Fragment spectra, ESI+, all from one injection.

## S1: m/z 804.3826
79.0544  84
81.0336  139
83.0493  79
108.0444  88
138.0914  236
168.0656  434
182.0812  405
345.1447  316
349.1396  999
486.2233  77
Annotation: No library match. Formula: undetermined. Fragments with one fitting formula: 168.0656 C8H10NO3+, 138.0914 C8H12NO+, 108.0444 C6H6NO+, 83.0493 C5H7O+, 81.0336 C5H5O+, 79.0544 C6H7+. tR 3.6 min.

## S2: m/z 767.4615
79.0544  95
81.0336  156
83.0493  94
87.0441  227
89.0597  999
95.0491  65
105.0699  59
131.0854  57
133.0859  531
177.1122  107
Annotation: [M+H]+ of C34H70O18, probably HO-PEG17-OH, OCCOCCOCCOCCOCCOCCOCCOCCOCCOCCOCCOCCOCCOCCOCCOCCOCCO. Class: Organooxygen compounds. This scan alone may not settle the call. (p = 0.74). tR 3.3 min.
Structure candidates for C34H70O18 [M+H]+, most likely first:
- HO-PEG17-OH, OCCOCCOCCOCCOCCOCCOCCOCCOCCOCCOCCOCCOCCOCCOCCOCCOCCO 0.74
- not listed 0.26

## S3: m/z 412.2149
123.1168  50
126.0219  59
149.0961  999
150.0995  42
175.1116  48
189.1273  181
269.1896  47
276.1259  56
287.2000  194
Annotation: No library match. Candidate ion formulas, none certain: C21H34NO5S+ (score 0.75, explains 93%); C24H31ClN3O+ (score 0.18, explains 93%). Fragments with one fitting formula: 149.0961 C10H13O+. tR 3.7 min.

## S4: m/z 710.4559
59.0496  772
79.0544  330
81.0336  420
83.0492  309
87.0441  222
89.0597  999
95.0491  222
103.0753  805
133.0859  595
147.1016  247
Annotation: C31H68NO16+; most likely C31H64O16 as [M+NH4]+. No structure assigned. This scan alone may not settle the call. (p = 0.79). tR 3.5 min.
Structure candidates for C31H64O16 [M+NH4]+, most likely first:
- COCCOCCOCCOCCOCCOCCOCCOCCOCCOCCOCCOCCOCCOCCOCCO 0.43
- not listed 0.57

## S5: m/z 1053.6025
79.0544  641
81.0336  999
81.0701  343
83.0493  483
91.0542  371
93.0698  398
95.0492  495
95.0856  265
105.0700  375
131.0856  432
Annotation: Tentatively OCCOCCOCCOCCOCCOCCOCCOCCOCCOCCOCCOCCOCCOCCOCCOCCOCCOCCOCCOCCOCCOCCOCCO (C46H94O24, [M+Na]+). This ion alone may not settle the call. (p = 0.59). tR 3.7 min.

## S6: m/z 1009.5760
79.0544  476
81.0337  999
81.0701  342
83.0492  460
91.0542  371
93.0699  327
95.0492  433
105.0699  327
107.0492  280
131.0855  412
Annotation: [M+Na]+ of C44H90O23, probably OCCOCCOCCOCCOCCOCCOCCOCCOCCOCCOCCOCCOCCOCCOCCOCCOCCOCCOCCOCCOCCOCCO. Class: Organooxygen compounds. This ion alone may not settle the call. (p = 0.70). tR 3.6 min.

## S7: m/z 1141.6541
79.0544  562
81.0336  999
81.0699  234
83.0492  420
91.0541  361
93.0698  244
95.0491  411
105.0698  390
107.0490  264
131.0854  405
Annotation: Tentatively OCCOCCOCCOCCOCCOCCOCCOCCOCCOCCOCCOCCOCCOCCOCCOCCOCCOCCOCCOCCOCCOCCOCCOCCOCCO (C50H102O26, [M+Na]+). This ion alone may not settle the call. (p = 0.61). tR 3.7 min.

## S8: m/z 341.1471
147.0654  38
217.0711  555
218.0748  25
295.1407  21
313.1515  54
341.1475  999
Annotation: Best ion formula, uncertain: C17H22N2NaO4+. This scan alone may not settle the call. (p = 0.75). tR 3.5 min.

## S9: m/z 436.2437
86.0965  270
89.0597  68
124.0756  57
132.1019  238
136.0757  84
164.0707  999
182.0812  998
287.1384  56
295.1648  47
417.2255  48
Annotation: Best ion formula, uncertain: C22H34N3O6+. (p = 0.55). tR 3.5 min.

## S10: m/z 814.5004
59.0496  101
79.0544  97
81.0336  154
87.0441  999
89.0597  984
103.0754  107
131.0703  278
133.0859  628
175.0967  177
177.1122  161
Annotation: C35H76NO19+; most likely C35H72O19 as [M+NH4]+. No structure assigned. This scan alone may not settle the call. (p = 0.83). tR 3.4 min.
Structure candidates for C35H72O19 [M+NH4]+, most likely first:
- OCCOCCOCCOCCOCCOCCOCCOCCOCCOCCOCCOCCOCCOCCOCCOCCOCC(O)CO (in silico) 0.06
- OCCOCCOCCOCCOCC(COCCOCCOCCO)(COCCOCCOCCOCCO)COCCOCCOCCOCCO 0.04
- not listed 0.90

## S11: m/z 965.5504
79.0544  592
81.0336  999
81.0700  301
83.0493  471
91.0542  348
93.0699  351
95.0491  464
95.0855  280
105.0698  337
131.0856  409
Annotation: C44H85O22+; most likely C22H42O11 as [2M+H]+. No structure assigned. This ion alone may not settle the call. (p = 0.73). tR 3.6 min.

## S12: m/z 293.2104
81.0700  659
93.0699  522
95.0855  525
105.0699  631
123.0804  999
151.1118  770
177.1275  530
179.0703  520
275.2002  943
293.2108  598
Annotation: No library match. Formula: undetermined. Precursor loses H2O to 275.2002. Fragments with one fitting formula: 151.1118 C10H15O+, 123.0804 C8H11O+, 105.0699 C8H9+, 95.0855 C7H11+, 93.0699 C7H9+, 81.0700 C6H9+. tR 3.5 min.

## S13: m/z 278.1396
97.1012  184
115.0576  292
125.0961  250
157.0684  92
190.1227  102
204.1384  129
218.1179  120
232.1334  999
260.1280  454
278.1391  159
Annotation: Best ion formula, uncertain: C15H20NO4+. (p = 0.61). tR 3.6 min.

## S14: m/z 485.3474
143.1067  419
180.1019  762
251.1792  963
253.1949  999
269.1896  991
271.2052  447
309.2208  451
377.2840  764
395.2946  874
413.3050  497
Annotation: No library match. Candidate ion formulas, none certain: C28H45N4O3+ (score 0.13, explains 100%). Fragments with one fitting formula: 143.1067 C8H15O2+. tR 3.4 min.

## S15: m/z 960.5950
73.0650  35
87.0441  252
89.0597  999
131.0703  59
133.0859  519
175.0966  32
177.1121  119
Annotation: [M+NH4]+ of C42H86O22, probably OCCOCCOCCOCCOCCOCCOCCOCCOCCOCCOCCOCCOCCOCCOCCOCCOCCOCCOCCOCCOCCO. Class: Organooxygen compounds. (p = 0.77). tR 3.6 min.
Structure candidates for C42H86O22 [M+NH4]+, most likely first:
- OCCOCCOCCOCCOCCOCCOCCOCCOCCOCCOCCOCCOCCOCCOCCOCCOCCOCCOCCOCCOCCO 0.77
- not listed 0.23

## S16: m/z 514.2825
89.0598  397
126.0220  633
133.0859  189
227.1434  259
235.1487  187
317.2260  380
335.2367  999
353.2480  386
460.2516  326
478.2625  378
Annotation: Tentatively 7-oxo-taurodeoxycholate, CC(CCC(=O)NCCS(=O)(=O)O)C1CCC2C3C(=O)CC4CC(O)CCC4(C)C3CC(O)C12C (C26H43NO7S, [M+H]+). Class: Steroids and steroid derivatives. (p = 0.52). tR 3.5 min.
Structure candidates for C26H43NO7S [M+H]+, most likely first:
- 7-oxo-taurodeoxycholate, CC(CCC(=O)NCCS(=O)(=O)O)C1CCC2C3C(=O)CC4CC(O)CCC4(C)C3CC(O)C12C 0.52
- not listed 0.48

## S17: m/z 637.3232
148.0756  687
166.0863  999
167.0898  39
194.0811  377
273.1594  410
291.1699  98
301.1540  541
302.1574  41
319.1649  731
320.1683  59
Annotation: Best ion formula, uncertain: C34H45N4O8+. (p = 0.51). tR 3.5 min.

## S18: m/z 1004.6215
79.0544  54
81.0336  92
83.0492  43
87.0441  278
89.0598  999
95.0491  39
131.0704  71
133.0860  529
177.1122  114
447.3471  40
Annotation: [M+NH4]+ of C44H90O23, probably OCCOCCOCCOCCOCCOCCOCCOCCOCCOCCOCCOCCOCCOCCOCCOCCOCCOCCOCCOCCOCCOCCO. Class: Organooxygen compounds. (p = 0.73). tR 3.6 min.
Structure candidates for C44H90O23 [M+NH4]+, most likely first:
- OCCOCCOCCOCCOCCOCCOCCOCCOCCOCCOCCOCCOCCOCCOCCOCCOCCOCCOCCOCCOCCOCCO 0.73
- not listed 0.27

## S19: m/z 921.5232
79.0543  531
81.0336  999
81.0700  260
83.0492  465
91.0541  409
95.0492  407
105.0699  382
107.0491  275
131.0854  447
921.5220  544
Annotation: Tentatively OCCOCCOCCOCCOCCOCCOCCOCCOCCOCCOCCOCCOCCOCCOCCOCCOCCOCCOCCOCCO (C40H82O21, [M+Na]+). This scan alone may not settle the call. (p = 0.60). tR 3.5 min.
Structure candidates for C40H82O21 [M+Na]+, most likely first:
- OCCOCCOCCOCCOCCOCCOCCOCCOCCOCCOCCOCCOCCOCCOCCOCCOCCOCCOCCOCCO 0.60
- not listed 0.40

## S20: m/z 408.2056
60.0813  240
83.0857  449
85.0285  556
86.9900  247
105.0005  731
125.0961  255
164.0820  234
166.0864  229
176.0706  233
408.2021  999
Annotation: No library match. Candidate ion formulas, none certain: C18H34NO7S+ (score 0.20, explains 90%). Fragments with one fitting formula: 125.0961 C8H13O+, 85.0285 C4H5O2+, 83.0857 C6H11+, 60.0813 C3H10N+. tR 3.5 min.

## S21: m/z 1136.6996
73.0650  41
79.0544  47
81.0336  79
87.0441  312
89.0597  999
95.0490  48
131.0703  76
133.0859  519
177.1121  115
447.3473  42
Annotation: Tentatively OCCOCCOCCOCCOCCOCCOCCOCCOCCOCCOCCOCCOCCOCCOCCOCCOCCOCCOCCOCCOCCOCCOCCOCCOCCO (C50H102O26, [M+NH4]+). (p = 0.64). tR 3.7 min.
Structure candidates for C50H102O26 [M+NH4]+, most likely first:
- OCCOCCOCCOCCOCCOCCOCCOCCOCCOCCOCCOCCOCCOCCOCCOCCOCCOCCOCCOCCOCCOCCOCCOCCOCCO 0.64
- not listed 0.36

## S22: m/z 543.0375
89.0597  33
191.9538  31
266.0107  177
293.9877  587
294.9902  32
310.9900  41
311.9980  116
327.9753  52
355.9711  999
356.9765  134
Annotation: Reads as inorganic or metal-containing ion. (p = 0.80). tR 3.7 min.

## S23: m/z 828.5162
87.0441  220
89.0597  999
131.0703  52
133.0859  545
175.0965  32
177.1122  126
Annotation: [M+NH4]+ of C36H74O19, probably OCCOCCOCCOCCOCCOCCOCCOCCOCCOCCOCCOCCOCCOCCOCCOCCOCCOCCO. Class: Organooxygen compounds. (p = 0.70). tR 3.4 min.
Structure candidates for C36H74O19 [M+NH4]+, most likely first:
- OCCOCCOCCOCCOCCOCCOCCOCCOCCOCCOCCOCCOCCOCCOCCOCCOCCOCCO 0.70
- not listed 0.30

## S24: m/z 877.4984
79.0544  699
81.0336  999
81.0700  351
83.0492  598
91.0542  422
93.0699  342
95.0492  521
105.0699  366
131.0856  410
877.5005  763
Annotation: C40H77O20+; most likely C20H38O10 as [2M+H]+. No structure assigned. This ion alone may not settle the call. (p = 0.71). tR 3.5 min.

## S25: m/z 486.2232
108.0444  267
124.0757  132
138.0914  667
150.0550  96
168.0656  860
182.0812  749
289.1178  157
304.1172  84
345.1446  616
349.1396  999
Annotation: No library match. Candidate ion formulas, none certain: C25H32N3O7+ (score 0.40, explains 98%). Fragments with one fitting formula: 168.0656 C8H10NO3+, 138.0914 C8H12NO+, 124.0757 C7H10NO+, 108.0444 C6H6NO+. tR 3.6 min.

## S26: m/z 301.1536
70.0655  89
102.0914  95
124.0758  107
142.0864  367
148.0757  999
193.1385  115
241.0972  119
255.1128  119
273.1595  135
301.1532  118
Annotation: Best ion formula, uncertain: C17H21N2O3+. This scan alone may not settle the call. (p = 0.65). tR 3.5 min.

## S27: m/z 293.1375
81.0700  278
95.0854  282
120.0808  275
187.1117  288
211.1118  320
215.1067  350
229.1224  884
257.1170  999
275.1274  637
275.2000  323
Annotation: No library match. Formula: undetermined. Precursor loses H2O to 275.1274, 2 H2O to 257.1170, CH2O2 + H2O to 229.1224. Fragments with one fitting formula: 120.0808 C8H10N+, 95.0854 C7H11+, 81.0700 C6H9+. tR 3.7 min.

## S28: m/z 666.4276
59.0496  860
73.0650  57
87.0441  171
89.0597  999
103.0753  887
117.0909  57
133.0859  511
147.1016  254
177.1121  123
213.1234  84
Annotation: Tentatively COCCOCCOCCOCCOCCOCCOCCOCCOCCOCCOCCOCCOCCOCCO (C29H60O15, [M+NH4]+). Class: Organooxygen compounds. (p = 0.69). tR 3.4 min.
Structure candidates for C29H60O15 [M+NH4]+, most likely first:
- COCCOCCOCCOCCOCCOCCOCCOCCOCCOCCOCCOCCOCCOCCO 0.69
- not listed 0.31

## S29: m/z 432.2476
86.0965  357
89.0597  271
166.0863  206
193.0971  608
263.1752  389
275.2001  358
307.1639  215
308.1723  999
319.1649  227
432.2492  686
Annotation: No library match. Candidate ion formulas, none certain: C23H34N3O5+ (score 0.30, explains 97%). Fragments with one fitting formula: 89.0597 C4H9O2+, 86.0965 C5H12N+. tR 3.7 min.

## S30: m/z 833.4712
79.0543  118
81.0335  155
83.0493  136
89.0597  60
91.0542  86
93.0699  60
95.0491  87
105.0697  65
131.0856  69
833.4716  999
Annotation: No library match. Formula: undetermined. Fragments with one fitting formula: 131.0856 C10H11+, 105.0697 C8H9+, 95.0491 C6H7O+, 93.0699 C7H9+, 91.0542 C7H7+, 83.0493 C5H7O+, 81.0335 C5H5O+, 79.0543 C6H7+. tR 3.4 min.

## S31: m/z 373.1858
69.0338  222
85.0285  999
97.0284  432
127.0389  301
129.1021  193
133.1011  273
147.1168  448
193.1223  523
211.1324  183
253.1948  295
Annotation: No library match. Formula: undetermined. Precursor loses C6H10O5 to 211.1324, C6H12O6 to 193.1223. Fragments with one fitting formula: 147.1168 C11H15+, 133.1011 C10H13+, 129.1021 C6H13N2O+, 127.0389 C6H7O3+, 97.0284 C5H5O2+, 85.0285 C4H5O2+, 69.0338 C4H5O+. tR 3.4 min.

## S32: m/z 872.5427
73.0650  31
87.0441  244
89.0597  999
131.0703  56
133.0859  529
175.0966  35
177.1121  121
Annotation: [M+NH4]+ of C38H78O20, probably OCCOCCOCCOCCOCCOCCOCCOCCOCCOCCOCCOCCOCCOCCOCCOCCOCCOCCOCCO. Class: Organooxygen compounds. (p = 0.73). tR 3.5 min.
Structure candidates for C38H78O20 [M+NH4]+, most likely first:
- OCCOCCOCCOCCOCCOCCOCCOCCOCCOCCOCCOCCOCCOCCOCCOCCOCCOCCOCCO 0.73
- not listed 0.27

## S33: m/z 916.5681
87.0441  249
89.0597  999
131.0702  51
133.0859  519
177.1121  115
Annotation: [M+NH4]+ of C40H82O21, probably OCCOCCOCCOCCOCCOCCOCCOCCOCCOCCOCCOCCOCCOCCOCCOCCOCCOCCOCCOCCO. Class: Organooxygen compounds. (p = 0.77). tR 3.5 min.
Structure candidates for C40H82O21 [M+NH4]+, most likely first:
- OCCOCCOCCOCCOCCOCCOCCOCCOCCOCCOCCOCCOCCOCCOCCOCCOCCOCCOCCOCCO 0.77
- not listed 0.23

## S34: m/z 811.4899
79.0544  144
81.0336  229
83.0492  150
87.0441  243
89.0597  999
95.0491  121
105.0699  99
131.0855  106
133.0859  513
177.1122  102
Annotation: Best ion formula, uncertain: C36H75O19+. Class: Organooxygen compounds. This scan alone may not settle the call. (p = 0.72). tR 3.4 min.
Structure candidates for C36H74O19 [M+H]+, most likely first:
- OCCOCCOCCOCCOCCOCCOCCOCCOCCOCCOCCOCCOCCOCCOCCOCCOCCOCCO 0.28
- not listed 0.72

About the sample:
Organism: Homo sapiens
Instrument: Q Exactive
Study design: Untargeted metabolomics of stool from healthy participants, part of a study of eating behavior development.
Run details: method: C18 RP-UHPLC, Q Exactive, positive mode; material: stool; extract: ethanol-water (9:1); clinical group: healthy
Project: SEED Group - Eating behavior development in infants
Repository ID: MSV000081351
